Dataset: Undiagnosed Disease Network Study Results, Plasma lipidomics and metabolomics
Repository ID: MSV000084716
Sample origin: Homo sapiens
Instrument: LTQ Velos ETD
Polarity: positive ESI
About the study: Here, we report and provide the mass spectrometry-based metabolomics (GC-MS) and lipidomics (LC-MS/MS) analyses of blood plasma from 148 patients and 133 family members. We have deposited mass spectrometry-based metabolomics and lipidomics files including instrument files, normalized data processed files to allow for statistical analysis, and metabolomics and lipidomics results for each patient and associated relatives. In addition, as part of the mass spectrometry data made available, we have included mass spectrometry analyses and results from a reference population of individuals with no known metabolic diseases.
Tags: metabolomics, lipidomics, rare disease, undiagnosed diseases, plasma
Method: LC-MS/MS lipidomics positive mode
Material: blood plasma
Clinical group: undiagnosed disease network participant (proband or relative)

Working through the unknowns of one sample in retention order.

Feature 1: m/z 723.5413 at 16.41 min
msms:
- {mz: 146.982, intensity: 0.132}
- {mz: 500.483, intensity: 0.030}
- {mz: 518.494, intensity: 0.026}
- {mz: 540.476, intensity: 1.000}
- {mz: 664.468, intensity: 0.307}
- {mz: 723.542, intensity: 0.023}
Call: Tentatively the lipid SM 34:2;O2 (C39H77N2O6P, [M+Na]+). Estimated probability 0.54.
Fragment ions: 723.542 precursor; 664.468 C36H68NNaO6P+ (C3H9N lost); 146.982 C2H5NaO4P+

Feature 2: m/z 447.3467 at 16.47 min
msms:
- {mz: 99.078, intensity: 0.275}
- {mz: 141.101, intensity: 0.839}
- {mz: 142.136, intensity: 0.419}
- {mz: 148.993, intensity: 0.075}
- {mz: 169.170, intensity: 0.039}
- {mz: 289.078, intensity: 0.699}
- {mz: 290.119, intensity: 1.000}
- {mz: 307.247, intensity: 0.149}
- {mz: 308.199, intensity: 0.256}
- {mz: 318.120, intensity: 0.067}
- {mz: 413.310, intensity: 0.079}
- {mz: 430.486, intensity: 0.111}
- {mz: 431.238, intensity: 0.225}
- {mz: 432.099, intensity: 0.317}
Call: Best ion formula, uncertain: C28H47O4+. Some main peaks are unassigned, so the spectrum may be mixed.

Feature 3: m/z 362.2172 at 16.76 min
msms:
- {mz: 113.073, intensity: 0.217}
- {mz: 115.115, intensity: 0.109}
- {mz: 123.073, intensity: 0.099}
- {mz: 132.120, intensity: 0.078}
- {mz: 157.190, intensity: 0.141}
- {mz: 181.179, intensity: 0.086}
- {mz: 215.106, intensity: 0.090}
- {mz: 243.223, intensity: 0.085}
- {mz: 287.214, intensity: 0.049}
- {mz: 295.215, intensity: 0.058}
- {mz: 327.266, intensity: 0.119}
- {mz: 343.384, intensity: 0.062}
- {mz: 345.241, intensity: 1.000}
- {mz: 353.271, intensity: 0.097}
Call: Composition C17H32NO7+; not identified further. This scan alone may not settle the call.

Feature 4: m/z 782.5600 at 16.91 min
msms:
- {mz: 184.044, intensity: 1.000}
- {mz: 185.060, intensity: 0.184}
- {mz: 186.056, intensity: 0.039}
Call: Best ion formula, uncertain: C44H79NO8P+. The selected precursor is its M+2 isotope peak. Estimated probability 0.56.

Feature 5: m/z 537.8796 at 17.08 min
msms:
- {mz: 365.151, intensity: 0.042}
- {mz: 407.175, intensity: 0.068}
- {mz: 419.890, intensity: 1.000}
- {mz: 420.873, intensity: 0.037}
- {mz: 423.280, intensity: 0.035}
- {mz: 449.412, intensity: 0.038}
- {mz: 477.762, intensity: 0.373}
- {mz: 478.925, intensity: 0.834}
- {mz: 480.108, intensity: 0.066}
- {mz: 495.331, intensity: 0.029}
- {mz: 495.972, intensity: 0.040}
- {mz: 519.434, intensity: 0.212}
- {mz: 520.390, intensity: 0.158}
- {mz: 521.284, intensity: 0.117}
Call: Likely inorganic or metal-containing ion. This scan alone may not settle the call. Estimated probability 0.78.

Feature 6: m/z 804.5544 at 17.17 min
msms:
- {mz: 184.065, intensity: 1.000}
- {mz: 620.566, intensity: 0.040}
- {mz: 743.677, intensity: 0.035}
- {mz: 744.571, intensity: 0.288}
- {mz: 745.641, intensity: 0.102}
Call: Best ion formula, uncertain: C46H79NO8P+. Estimated probability 0.56.

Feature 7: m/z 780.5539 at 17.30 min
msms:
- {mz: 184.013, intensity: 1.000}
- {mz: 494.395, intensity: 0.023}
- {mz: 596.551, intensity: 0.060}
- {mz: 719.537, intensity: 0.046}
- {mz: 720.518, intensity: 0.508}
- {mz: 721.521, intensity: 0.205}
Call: Best ion formula, uncertain: C44H79NO8P+. This scan alone may not settle the call. Estimated probability 0.82.
Fragment ions: 719.537 C43H76O6P+ (CH3NO2 lost)

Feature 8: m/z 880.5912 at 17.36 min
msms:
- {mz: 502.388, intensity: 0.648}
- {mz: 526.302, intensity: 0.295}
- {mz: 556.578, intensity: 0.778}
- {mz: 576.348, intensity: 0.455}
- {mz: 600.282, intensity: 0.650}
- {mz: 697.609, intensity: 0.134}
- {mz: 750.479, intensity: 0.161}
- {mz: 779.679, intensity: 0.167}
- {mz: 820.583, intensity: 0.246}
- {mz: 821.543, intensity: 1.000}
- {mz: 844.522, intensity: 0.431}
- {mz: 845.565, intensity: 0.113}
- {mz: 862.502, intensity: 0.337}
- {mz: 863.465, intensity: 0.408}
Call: Best ion formula, uncertain: C45H87NO13P+. This scan alone may not settle the call.

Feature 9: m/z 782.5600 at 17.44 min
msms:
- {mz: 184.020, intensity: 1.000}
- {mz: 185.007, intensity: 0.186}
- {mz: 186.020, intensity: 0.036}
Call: Best ion formula, uncertain: C44H79NO8P+. The selected precursor is its M+2 isotope peak.

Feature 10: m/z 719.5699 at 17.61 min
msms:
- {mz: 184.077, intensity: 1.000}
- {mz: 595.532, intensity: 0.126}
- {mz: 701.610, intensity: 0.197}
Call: Best ion formula, uncertain: C39H80N2O7P+.

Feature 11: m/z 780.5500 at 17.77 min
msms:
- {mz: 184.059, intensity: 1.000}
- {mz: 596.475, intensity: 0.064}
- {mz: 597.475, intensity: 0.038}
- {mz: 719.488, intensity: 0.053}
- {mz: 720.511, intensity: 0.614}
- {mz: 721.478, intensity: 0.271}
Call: Best ion formula, uncertain: C44H79NO8P+.

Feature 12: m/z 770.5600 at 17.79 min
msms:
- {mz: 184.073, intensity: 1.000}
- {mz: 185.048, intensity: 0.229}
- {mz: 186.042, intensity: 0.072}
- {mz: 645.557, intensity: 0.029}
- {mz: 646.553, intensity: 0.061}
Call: Best ion formula, uncertain: C43H79NO8P+.

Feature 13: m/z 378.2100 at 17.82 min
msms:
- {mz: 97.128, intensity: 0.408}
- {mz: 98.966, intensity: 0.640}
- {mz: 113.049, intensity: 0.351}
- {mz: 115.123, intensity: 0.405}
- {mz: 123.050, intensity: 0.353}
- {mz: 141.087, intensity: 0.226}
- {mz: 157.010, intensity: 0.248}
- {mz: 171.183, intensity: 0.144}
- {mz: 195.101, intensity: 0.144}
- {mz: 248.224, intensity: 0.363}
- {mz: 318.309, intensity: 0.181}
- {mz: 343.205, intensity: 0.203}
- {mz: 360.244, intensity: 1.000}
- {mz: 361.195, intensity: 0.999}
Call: Small ions: 115.123 C6H15N2+. No confident formula. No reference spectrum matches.

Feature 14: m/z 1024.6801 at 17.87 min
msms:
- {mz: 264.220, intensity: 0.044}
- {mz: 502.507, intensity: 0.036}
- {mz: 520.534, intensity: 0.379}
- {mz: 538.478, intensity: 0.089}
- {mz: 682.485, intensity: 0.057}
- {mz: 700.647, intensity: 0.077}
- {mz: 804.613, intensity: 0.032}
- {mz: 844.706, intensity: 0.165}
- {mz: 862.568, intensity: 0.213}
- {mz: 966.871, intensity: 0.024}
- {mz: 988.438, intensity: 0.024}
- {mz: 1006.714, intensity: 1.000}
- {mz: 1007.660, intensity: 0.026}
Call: Best ion formula, uncertain: C52H98NO18+. This scan alone may not settle the call. Some main peaks are unassigned, so the spectrum may be mixed.

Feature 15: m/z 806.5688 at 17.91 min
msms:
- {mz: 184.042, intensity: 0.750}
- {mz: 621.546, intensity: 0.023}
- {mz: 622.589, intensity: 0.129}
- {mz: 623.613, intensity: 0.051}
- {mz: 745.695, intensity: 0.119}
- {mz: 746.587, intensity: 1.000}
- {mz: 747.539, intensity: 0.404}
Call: Best ion formula, uncertain: C46H81NO8P+. This scan alone may not settle the call.
